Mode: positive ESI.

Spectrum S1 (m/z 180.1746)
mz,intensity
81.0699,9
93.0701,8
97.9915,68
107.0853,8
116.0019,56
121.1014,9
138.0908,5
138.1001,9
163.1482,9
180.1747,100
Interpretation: Best ion formula, uncertain: C12H22N+. This scan alone may not settle the call. Some main peaks are unassigned, so the spectrum may be mixed. Retention 9.1 min.

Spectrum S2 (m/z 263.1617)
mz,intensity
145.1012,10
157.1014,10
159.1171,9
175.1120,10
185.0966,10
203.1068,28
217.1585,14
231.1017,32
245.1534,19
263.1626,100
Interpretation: Ion formula C14H24NaO3+; adduct and structure open. Another ion of the same compound would help confirm this. Retention 9.2 min.
Peak assignments: m/z 145.1012 C11H13+; m/z 157.1014 C12H13+; m/z 159.1171 C12H15+; m/z 175.1120 C12H15O+ (C2H9NaO2 lost); m/z 263.1626 C14H24NaO3+ (precursor)

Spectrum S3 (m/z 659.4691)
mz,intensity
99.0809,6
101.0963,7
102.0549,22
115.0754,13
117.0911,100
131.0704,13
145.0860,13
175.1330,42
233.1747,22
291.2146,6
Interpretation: By mass alone: 145.0860 C7H13O3+, 131.0704 C6H11O3+, 117.0911 C6H13O2+, 115.0754 C6H11O2+, 102.0549 C4H8NO2+, 101.0963 C6H13O+, 99.0809 C6H11O+. Retention 9.2 min.

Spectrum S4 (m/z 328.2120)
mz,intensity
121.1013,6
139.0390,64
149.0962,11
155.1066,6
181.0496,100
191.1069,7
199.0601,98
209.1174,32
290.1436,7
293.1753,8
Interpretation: Ion C17H30NO5+, likely [M+NH4]+ of C17H26O5; structure open. Retention 9.2 min.
Peak assignments: m/z 121.1013 C9H13+; m/z 139.0390 C7H7O3+; m/z 149.0962 C10H13O+; m/z 155.1066 C9H15O2+; m/z 199.0601 C9H11O5+; m/z 209.1174 C12H17O3+; m/z 293.1753 C17H25O4+ (H2O + NH3 lost)

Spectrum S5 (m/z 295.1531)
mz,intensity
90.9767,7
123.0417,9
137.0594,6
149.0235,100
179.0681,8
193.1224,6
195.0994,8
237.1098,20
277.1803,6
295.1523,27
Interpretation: Candidate ion formulas, none certain: C16H23O5+ (score 0.30, explains 56%). Retention 9.2 min.

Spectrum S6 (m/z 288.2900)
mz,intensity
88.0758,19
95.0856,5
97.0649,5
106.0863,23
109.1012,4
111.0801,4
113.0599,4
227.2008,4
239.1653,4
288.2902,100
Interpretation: Best ion formula, uncertain: C17H38NO2+. Retention 9.2 min.
Chance of each structure for C17H34O2 [M+NH4]+: 0.30 Methyl hexadecanoate, CCCCCCCCCCCCCCCC(=O)OC; 0.28 FA 17:0, CCCCCCCCCCCCCCCCC(=O)O; 0.42 none of these
Peak assignments: m/z 88.0758 C4H10NO+; m/z 95.0856 C7H11+; m/z 97.0649 C6H9O+; m/z 106.0863 C4H12NO2+; m/z 109.1012 C8H13+; m/z 111.0801 C7H11O+; m/z 288.2902 C17H38NO2+ (precursor)

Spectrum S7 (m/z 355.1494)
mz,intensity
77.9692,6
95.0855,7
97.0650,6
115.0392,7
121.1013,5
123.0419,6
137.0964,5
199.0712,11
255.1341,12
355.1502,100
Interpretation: Candidate ion formulas, none certain: C16H23N2O7+ (score 0.56, explains 81%); C18H28O3PS+ (score 0.08, explains 86%). The first would be C16H22N2O7 as [M+H]+. Under C16H23N2O7+: peaks explained: 255.1341 C12H19N2O4+, 199.0712 C8H11N2O4+, 137.0964 C9H13O+, 121.1013 C9H13+, 115.0392 C5H7O3+, 97.0650 C6H9O+, 95.0855 C7H11+. Retention 9.3 min.

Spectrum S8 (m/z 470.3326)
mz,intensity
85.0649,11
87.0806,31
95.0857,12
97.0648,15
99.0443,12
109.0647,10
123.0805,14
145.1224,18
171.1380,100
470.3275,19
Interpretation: Candidate ion formulas, none certain: C22H48NO9+ (score 0.64, explains 100%). The first would be C22H44O9 as [M+NH4]+. Under C22H48NO9+: assigned ions: 171.1380 C10H19O2+, 145.1224 C8H17O2+, 123.0805 C8H11O+, 109.0647 C7H9O+, 99.0443 C5H7O2+, 97.0648 C6H9O+, 95.0857 C7H11+, 87.0806 C5H11O+, 85.0649 C5H9O+. Retention 9.3 min.

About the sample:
Source given for the study: environmental samples
Instrument: Q Exactive
Study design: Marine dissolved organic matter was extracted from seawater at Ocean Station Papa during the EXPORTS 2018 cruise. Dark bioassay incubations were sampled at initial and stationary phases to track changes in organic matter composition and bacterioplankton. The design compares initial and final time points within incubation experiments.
Setting: dark incubation experiment
Material: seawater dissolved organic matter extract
Time: initial
Extract: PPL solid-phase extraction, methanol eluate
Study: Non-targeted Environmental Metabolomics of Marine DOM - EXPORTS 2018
